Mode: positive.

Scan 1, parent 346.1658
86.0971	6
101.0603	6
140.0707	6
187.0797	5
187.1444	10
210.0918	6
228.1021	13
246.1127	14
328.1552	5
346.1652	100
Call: Mass differences fit H2O to 328.1552. Low-mass fragments fit 101.0603 C5H9O2+, 86.0971 C5H12N+. No confident formula. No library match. tR 3.5 min.

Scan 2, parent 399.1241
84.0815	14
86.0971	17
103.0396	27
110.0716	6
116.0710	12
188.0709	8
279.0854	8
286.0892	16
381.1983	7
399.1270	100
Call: Low-mass fragments fit 116.0710 C5H10NO2+, 110.0716 C5H8N3+, 103.0396 C4H7O3+, 86.0971 C5H12N+, 84.0815 C5H10N+. Possible markers: 110.0716 (histidine immonium), 86.0971 (leucine or isoleucine immonium), 84.0815 (lysine or pipecolate immonium). No confident formula. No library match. tR 3.5 min.

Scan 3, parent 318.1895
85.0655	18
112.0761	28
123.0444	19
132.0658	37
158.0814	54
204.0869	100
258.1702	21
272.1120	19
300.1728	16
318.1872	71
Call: Low-mass fragments fit 132.0658 C5H10NO3+, 112.0761 C6H10NO+, 85.0655 C5H9O+. No confident formula. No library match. tR 3.5 min.

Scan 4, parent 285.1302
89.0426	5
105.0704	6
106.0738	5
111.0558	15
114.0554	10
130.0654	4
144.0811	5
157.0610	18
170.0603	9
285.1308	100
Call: Low-mass fragments fit 105.0704 C8H9+. No confident formula. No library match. tR 3.5 min.

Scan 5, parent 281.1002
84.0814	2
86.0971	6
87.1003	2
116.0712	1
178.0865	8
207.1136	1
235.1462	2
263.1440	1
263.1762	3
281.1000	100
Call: Low-mass fragments fit 116.0712 C5H10NO2+, 86.0971 C5H12N+, 84.0814 C5H10N+. Possible markers: 86.0971 (leucine or isoleucine immonium), 84.0814 (lysine or pipecolate immonium). No confident formula. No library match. tR 3.5 min.

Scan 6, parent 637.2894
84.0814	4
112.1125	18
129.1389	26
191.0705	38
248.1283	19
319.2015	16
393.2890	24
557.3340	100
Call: Mass differences fit SO3 to 557.3340. Low-mass fragments fit 129.1389 C7H17N2+, 112.1125 C7H14N+. No confident formula. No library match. tR 3.5 min.

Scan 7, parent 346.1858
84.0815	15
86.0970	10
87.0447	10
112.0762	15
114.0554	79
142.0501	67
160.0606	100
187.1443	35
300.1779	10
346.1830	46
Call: Low-mass fragments fit 142.0501 C6H8NO3+, 114.0554 C5H8NO2+, 112.0762 C6H10NO+, 87.0447 C4H7O2+, 86.0970 C5H12N+, 84.0815 C5H10N+. No confident formula. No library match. tR 3.6 min.

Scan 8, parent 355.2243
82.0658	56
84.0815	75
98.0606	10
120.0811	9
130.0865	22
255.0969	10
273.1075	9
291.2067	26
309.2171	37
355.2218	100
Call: Candidate ion formulas, none certain: C18H31N2O5+ (score 0.77, explains 86%). The first would be C18H30N2O5 as [M+H]+. If C18H31N2O5+: fragment formulas: 309.2171 C17H29N2O3+, 291.2067 C17H27N2O2+, 255.0969 C11H15N2O5+, 130.0865 C6H12NO2+, 120.0811 C8H10N+, 98.0606 C5H8NO+, 84.0815 C5H10N+, 82.0658 C5H8N+. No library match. tR 3.6 min.

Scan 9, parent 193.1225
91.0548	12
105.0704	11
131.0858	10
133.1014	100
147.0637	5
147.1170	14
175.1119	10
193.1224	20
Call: [M+H-H2O]+ of C12H18O3; probably Jasmonic acid, CCC=CCC1C(=O)CCC1CC(=O)O or a near isomer. tR 3.6 min.
Chance of each structure for C12H18O3 [M+H-H2O]+: Jasmonic acid, CCC=CCC1C(=O)CCC1CC(=O)O, p=0.38; other, p=0.62
Annotated peaks: 91.0548 C7H7+; 105.0704 C8H9+ loss of C4H8O2; 131.0858 C10H11+ loss of C2H6O2; 133.1014 C10H13+ loss of C2H4O2; 147.1170 C11H15+ loss of CH2O2; 175.1119 C12H15O+ loss of H2O; 193.1224 C12H17O2+ (precursor)

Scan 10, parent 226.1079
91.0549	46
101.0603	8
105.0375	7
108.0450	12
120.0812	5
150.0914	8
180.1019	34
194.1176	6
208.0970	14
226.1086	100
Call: [M+H]+ of C12H11N5; best candidate, uncertain: N-Benzyladenine, c1ccc(CNc2ncnc3nc[nH]c23)cc1. tR 3.6 min.

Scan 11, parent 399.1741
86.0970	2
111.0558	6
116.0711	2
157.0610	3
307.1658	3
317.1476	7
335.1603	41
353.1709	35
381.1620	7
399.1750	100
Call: Low-mass fragments fit 157.0610 C6H9N2O3+, 111.0558 C5H7N2O+. No confident formula. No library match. tR 3.6 min.

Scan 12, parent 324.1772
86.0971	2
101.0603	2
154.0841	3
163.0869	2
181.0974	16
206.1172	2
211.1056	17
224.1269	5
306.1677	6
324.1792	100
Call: Best ion formula, uncertain: C15H27NNaO5+. This ion alone may not settle the call. tR 3.7 min.

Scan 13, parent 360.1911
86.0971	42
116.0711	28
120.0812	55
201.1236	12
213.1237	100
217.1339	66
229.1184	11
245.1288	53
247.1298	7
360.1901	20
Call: [M+H]+ of C19H25N3O4; probably Phe-Pro-Pro, NC(Cc1ccccc1)C(=O)N1CCCC1C(=O)N1CCCC1C(=O)O or a near isomer. tR 3.7 min.
Chance of each structure for C19H25N3O4 [M+H]+: Phe-Pro-Pro, NC(Cc1ccccc1)C(=O)N1CCCC1C(=O)N1CCCC1C(=O)O, p=0.76; other, p=0.24
Annotated peaks: 86.0971 C5H12N+; 116.0711 C5H10NO2+; 120.0812 C8H10N+; 201.1236 C9H17N2O3+; 213.1237 C10H17N2O3+; 217.1339 C13H17N2O+; 229.1184 C10H17N2O4+; 245.1288 C14H17N2O2+; 360.1901 C19H26N3O4+ (precursor)

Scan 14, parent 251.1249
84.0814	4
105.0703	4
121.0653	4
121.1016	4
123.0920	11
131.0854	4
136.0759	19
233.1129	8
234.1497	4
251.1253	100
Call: Low-mass fragments fit 121.1016 C9H13+, 84.0814 C5H10N+. Possible markers: 84.0814 (lysine or pipecolate immonium). Candidate ion formulas, none certain: C9H19N2O6+ (score 0.48, explains 65%). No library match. tR 3.7 min.

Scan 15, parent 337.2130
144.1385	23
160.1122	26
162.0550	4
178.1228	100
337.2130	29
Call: Likely formula C18H28N2O4 ([M+H]+, ion C18H29N2O4+). tR 3.7 min.
Annotated peaks: 144.1385 C8H18NO+; 160.1122 C11H14N+; 162.0550 C9H8NO2+; 178.1228 C11H16NO+; 337.2130 C18H29N2O4+ (precursor)

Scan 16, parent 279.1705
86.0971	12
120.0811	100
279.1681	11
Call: [M+H]+ of C15H22N2O3; a weak lead is H-Phe-Leu-OH, CC(C)CC(NC(=O)C(N)Cc1ccccc1)C(=O)O or something close to it. tR 3.7 min.
Annotated peaks: 86.0971 C5H12N+; 120.0811 C8H10N+; 279.1681 C15H23N2O3+ (precursor)

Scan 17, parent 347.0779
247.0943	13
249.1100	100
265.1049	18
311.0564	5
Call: No confident formula. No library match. tR 3.7 min.

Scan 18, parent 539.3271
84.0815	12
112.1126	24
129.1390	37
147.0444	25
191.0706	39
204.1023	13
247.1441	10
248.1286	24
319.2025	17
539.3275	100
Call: Low-mass fragments fit 129.1390 C7H17N2+, 112.1126 C7H14N+, 84.0815 C5H10N+. Possible markers: 84.0815 (lysine or pipecolate immonium). No confident formula. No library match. tR 3.8 min.

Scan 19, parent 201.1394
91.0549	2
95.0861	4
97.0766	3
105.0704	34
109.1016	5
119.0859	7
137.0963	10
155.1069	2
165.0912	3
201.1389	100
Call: Best ion formula, uncertain: C13H17N2+. tR 3.8 min.
Annotated peaks: 91.0549 C7H7+; 95.0861 C7H11+; 97.0766 C5H9N2+; 105.0704 C8H9+ loss of C5H8N2; 109.1016 C8H13+ loss of C5H4N2; 119.0859 C9H11+ loss of C4H6N2; 201.1389 C13H17N2+ (precursor)

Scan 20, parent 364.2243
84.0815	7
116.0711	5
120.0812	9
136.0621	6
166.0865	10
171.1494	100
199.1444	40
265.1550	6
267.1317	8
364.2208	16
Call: [M+H]+ of C19H29N3O4; probably Val-Val-Phe, CC(C)C(N)C(=O)NC(C(=O)NC(Cc1ccccc1)C(=O)O)C(C)C or a near isomer. tR 3.9 min.
Chance of each structure for C19H29N3O4 [M+H]+: Val-Val-Phe, CC(C)C(N)C(=O)NC(C(=O)NC(Cc1ccccc1)C(=O)O)C(C)C, p=0.73; other, p=0.27
Annotated peaks: 84.0815 C5H10N+; 116.0711 C5H10NO2+; 120.0812 C8H10N+; 166.0865 C9H12NO2+; 171.1494 C9H19N2O+; 199.1444 C10H19N2O2+; 265.1550 C14H21N2O3+ loss of C5H9NO; 364.2208 C19H30N3O4+ (precursor)

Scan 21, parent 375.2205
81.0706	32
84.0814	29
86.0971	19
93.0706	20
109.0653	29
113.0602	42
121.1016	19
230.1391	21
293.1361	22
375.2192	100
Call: Low-mass fragments fit 121.1016 C9H13+, 113.0602 C6H9O2+, 109.0653 C7H9O+, 93.0706 C7H9+, 86.0971 C5H12N+, 84.0814 C5H10N+, 81.0706 C6H9+. Possible markers: 86.0971 (leucine or isoleucine immonium), 84.0814 (lysine or pipecolate immonium). No confident formula. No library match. tR 3.9 min.

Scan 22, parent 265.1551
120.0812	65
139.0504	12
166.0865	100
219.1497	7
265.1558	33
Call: [M+H]+ of C14H20N2O3; a weak lead is 2-(5-aminopentanoylamino)-3-phenylpropanoic acid, NCCCCC(=O)NC(Cc1ccccc1)C(=O)O or something close to it. tR 3.9 min.
Chance of each structure for C14H20N2O3 [M+H]+: 2-(5-aminopentanoylamino)-3-phenylpropanoic acid, NCCCCC(=O)NC(Cc1ccccc1)C(=O)O, p=0.16; 2-(4-aminopentanoylamino)-3-phenylpropanoic acid, CC(N)CCC(=O)NC(Cc1ccccc1)C(=O)O, p=0.11; 2-[(4-amino-2-methylbutanoyl)amino]-3-phenylpropanoic acid, CC(CCN)C(=O)NC(Cc1ccccc1)C(=O)O, p=0.04; other, p=0.69
Annotated peaks: 120.0812 C8H10N+; 139.0504 C6H7N2O2+; 166.0865 C9H12NO2+ loss of C5H9NO; 219.1497 C13H19N2O+ loss of CH2O2; 265.1558 C14H21N2O3+ (precursor)

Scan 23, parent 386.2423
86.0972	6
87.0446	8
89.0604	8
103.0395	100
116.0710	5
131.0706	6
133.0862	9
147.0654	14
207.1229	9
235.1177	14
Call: Low-mass fragments fit 133.0862 C6H13O3+, 131.0706 C6H11O3+, 116.0710 C5H10NO2+, 103.0395 C4H7O3+, 89.0604 C4H9O2+, 87.0446 C4H7O2+, 86.0972 C5H12N+. No confident formula. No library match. tR 3.9 min.

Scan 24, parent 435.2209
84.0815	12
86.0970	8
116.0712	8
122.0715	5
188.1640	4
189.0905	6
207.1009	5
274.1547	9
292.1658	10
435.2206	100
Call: Low-mass fragments fit 122.0715 C6H8N3+, 116.0712 C5H10NO2+, 86.0970 C5H12N+, 84.0815 C5H10N+. Possible markers: 86.0970 (leucine or isoleucine immonium), 84.0815 (lysine or pipecolate immonium). No confident formula. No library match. tR 3.9 min.

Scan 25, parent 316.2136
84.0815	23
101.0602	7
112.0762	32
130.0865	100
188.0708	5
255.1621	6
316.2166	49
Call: Likely formula C16H29NO5 ([M+H]+, ion C16H30NO5+). tR 3.9 min.
Annotated peaks: 84.0815 C5H10N+; 101.0602 C5H9O2+; 112.0762 C6H10NO+; 130.0865 C6H12NO2+

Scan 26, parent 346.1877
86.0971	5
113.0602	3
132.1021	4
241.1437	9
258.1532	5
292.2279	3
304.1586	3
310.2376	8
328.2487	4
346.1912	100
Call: Low-mass fragments fit 132.1021 C6H14NO2+, 113.0602 C6H9O2+, 86.0971 C5H12N+. Possible markers: 86.0971 (leucine or isoleucine immonium). No confident formula. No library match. tR 4.0 min.

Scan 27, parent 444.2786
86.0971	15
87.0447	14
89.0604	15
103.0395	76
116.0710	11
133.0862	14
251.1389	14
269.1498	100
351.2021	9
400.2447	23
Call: Low-mass fragments fit 133.0862 C6H13O3+, 116.0710 C5H10NO2+, 103.0395 C4H7O3+, 89.0604 C4H9O2+, 87.0447 C4H7O2+, 86.0971 C5H12N+. Possible markers: 89.0604 (polyethylene glycol unit), 86.0971 (leucine or isoleucine immonium). No confident formula. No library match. tR 4.0 min.

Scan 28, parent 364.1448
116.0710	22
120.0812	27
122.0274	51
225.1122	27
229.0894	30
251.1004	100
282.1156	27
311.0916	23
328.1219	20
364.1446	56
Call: Best ion formula, uncertain: C15H26NO7S+. This scan alone may not settle the call. tR 4.0 min.
Annotated peaks: 116.0710 C5H10NO2+; 120.0812 C8H10N+; 122.0274 C3H8NO2S+; 225.1122 C12H17O4+; 229.0894 C11H17O3S+; 282.1156 C14H20NO3S+ loss of CH6O4; 328.1219 C15H22NO5S+ loss of 2 H2O; 364.1446 C15H26NO7S+ (precursor)

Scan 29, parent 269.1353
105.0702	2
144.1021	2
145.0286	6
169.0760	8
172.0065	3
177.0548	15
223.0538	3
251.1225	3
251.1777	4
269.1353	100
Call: Low-mass fragments fit 105.0702 C8H9+. No confident formula. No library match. tR 4.0 min.

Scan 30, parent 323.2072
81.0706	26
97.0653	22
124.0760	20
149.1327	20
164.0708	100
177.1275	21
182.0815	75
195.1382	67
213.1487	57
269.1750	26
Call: Mass differences fit 3 H2O to 269.1750. Low-mass fragments fit 124.0760 C7H10NO+, 97.0653 C6H9O+, 81.0706 C6H9+. Candidate ion formulas, none certain: C16H27N4O3+ (score 0.11, explains 100%). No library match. tR 4.0 min.

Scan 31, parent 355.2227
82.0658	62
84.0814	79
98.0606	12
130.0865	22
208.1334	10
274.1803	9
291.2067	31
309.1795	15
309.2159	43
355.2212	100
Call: Mass differences fit CH2O2 + H2O to 291.2067. Low-mass fragments fit 130.0865 C6H12NO2+, 98.0606 C5H8NO+, 84.0814 C5H10N+, 82.0658 C5H8N+. Possible markers: 84.0814 (lysine or pipecolate immonium). No confident formula. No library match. tR 4.0 min.

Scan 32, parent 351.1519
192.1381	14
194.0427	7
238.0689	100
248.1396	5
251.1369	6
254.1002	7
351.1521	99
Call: Likely formula C15H24N2O6 ([M+Na]+, ion C15H24N2NaO6+). This scan alone may not settle the call. tR 4.0 min.
Annotated peaks: 192.1381 C12H18NO+; 194.0427 C7H9NNaO4+; 238.0689 C9H13NNaO5+; 251.1369 C11H20N2NaO3+; 254.1002 C10H17NNaO5+ loss of C5H7NO; 351.1521 C15H24N2NaO6+ (precursor)

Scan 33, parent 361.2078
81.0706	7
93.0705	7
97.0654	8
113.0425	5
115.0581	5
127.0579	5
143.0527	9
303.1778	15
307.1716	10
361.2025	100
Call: Low-mass fragments fit 97.0654 C6H9O+, 93.0705 C7H9+, 81.0706 C6H9+. No confident formula. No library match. tR 4.1 min.

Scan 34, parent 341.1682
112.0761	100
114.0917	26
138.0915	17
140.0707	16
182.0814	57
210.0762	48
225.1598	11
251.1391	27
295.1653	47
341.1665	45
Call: Low-mass fragments fit 114.0917 C6H12NO+, 112.0761 C6H10NO+. No confident formula. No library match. tR 4.1 min.

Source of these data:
Species: Mus musculus
Instrument: Q Exactive
Study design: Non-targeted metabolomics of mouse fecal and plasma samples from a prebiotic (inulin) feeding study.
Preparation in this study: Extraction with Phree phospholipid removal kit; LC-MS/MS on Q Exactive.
Extract: Phree phospholipid removal kit
Treatment: inulin prebiotic
Material: feces
Title: Plasma and Fecal Samples
Keywords: metabolomics, plasma
